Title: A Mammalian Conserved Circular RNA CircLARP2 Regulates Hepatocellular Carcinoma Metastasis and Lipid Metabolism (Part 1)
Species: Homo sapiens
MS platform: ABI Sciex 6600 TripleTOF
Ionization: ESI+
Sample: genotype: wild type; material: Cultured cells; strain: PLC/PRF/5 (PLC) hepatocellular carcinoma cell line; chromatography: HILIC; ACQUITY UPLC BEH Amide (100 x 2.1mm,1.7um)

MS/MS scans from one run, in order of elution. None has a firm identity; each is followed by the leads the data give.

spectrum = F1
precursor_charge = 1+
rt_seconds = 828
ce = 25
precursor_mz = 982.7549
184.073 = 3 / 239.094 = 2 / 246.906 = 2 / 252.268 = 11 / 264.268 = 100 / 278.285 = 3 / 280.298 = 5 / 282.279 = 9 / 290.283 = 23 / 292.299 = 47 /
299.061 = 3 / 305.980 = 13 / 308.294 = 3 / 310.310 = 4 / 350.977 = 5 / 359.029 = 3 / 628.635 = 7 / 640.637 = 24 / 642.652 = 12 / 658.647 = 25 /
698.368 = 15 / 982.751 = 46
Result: Probably Hex2Cer 44:2;O2, C56H105NO13, as [M+H-H2O]+. Estimated probability 0.70.
Fragment ions: 252.268: C17H34N+; 264.268: C18H34N+; 282.279: C18H36NO+; 292.299: C20H38N+; 982.751: C56H104NO12+ precursor

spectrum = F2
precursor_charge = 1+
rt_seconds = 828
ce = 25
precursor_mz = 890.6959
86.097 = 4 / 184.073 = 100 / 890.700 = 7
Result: Best ion formula, uncertain: C53H97NO7P+.
Fragment ions: 184.073: C5H15NO4P+; 890.700: C53H97NO7P+ precursor

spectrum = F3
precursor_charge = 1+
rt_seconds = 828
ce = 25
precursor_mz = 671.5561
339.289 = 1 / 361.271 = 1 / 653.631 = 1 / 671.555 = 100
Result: Ion C41H76NaO5+, likely [M+Na]+ of C41H76O5; structure open. A better scan would help confirm this. Estimated probability 0.93.
Fragment ions: 339.289: C21H39O3+; 361.271: C21H38NaO3+; 671.555: C41H76NaO5+ precursor

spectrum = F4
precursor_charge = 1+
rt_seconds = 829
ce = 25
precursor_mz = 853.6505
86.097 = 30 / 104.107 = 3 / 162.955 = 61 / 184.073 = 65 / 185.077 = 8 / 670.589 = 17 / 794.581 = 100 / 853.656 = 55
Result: Losses from the precursor: C3H9N to 794.581. Fragments with one fitting formula: 86.097 C5H12N+.

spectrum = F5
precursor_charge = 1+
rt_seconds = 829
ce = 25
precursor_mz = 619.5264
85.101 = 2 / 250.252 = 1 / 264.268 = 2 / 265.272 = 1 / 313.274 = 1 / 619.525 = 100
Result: The ion is C37H72NaO5+. Another ion of the same compound would help confirm this.

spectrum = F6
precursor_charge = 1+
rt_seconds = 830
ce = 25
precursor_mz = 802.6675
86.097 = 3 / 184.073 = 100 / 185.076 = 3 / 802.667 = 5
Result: Probably PC O-38:1, C46H92NO7P, as [M+H]+. Estimated probability 0.89.
Fragment ions: 184.073: C5H15NO4P+; 802.667: C46H93NO7P+ precursor

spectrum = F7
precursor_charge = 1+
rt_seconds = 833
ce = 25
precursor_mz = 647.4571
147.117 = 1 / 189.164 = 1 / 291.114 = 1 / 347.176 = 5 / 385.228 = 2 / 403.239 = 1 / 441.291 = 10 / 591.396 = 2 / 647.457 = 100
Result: Tentatively Irgafos 168, CC(C)(C)c1ccc(OP(Oc2ccc(C(C)(C)C)cc2C(C)(C)C)Oc2ccc(C(C)(C)C)cc2C(C)(C)C)c(C(C)(C)C)c1 or a related isomer (C42H63O3P, [M+H]+). Class: Benzene and substituted derivatives. Estimated probability 0.54.
Fragment ions: 147.117: C11H15+; 189.164: C14H21+; 291.114: C16H20O3P+; 347.176: C20H28O3P+; 403.239: C24H36O3P+; 591.396: C38H56O3P+; 647.457: C42H64O3P+ precursor
Candidates for C42H63O3P [M+H]+, with the chance of each: Irgafos 168, CC(C)(C)c1ccc(OP(Oc2ccc(C(C)(C)C)cc2C(C)(C)C)Oc2ccc(C(C)(C)C)cc2C(C)(C)C)c(C(C)(C)C)c1 (0.31); tris(3,5-ditert-butylphenyl) phosphite, CC(C)(C)c1cc(OP(Oc2cc(C(C)(C)C)cc(C(C)(C)C)c2)Oc2cc(C(C)(C)C)cc(C(C)(C)C)c2)cc(C(C)(C)C)c1 (0.07); not listed (0.62)

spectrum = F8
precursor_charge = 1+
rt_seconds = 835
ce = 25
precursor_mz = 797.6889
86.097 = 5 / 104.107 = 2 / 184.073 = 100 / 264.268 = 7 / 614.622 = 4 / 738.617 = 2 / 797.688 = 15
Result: Best ion formula, uncertain: C47H94N2O5P+. Another ion of the same compound would help confirm this. Estimated probability 0.61.
Fragment ions: 86.097: C5H12N+; 184.073: C5H15NO4P+; 264.268: C18H34N+; 614.622: C42H80NO+; 797.688: C47H94N2O5P+ precursor
